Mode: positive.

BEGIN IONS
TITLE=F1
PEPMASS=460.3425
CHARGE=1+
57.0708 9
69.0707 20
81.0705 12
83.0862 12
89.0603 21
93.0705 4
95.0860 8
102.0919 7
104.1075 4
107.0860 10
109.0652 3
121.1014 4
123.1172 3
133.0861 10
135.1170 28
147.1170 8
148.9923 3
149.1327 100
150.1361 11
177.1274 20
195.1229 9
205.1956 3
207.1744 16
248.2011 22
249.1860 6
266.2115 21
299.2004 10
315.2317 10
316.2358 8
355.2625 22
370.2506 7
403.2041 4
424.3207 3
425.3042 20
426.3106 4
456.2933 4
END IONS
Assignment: Fragments with one fitting formula: 89.0603 C4H9O2+, 83.0862 C6H11+, 69.0707 C5H9+. Often a marker: 89.0603 (polyethylene glycol unit); isomers are possible. No confident formula. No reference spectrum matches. RT 3083 s.

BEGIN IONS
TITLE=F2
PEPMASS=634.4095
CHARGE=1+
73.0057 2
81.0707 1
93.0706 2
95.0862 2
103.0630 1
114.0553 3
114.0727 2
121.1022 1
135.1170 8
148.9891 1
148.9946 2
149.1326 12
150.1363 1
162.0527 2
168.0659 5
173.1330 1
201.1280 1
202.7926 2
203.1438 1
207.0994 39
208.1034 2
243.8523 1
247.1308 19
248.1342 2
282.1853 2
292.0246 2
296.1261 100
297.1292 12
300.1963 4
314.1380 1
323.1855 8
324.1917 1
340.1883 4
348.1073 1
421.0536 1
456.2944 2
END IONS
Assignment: No confident formula. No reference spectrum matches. RT 3088 s.

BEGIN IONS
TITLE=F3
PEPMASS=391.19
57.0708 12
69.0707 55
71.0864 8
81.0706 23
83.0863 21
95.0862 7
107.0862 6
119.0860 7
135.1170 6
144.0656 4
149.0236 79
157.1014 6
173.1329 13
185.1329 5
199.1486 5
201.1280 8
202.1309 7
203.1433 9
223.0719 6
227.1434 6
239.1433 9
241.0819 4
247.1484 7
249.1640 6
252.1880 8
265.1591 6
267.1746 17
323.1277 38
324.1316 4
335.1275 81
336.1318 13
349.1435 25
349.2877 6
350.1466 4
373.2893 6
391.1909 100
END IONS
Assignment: Fragments with one fitting formula: 83.0863 C6H11+, 81.0706 C6H9+, 69.0707 C5H9+. No confident formula. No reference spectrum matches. RT 3086 s.

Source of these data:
Organism: Aspergillus aculeatus
Acquired on: Q Exactive
Project: FAC-MS A terreus
Accession: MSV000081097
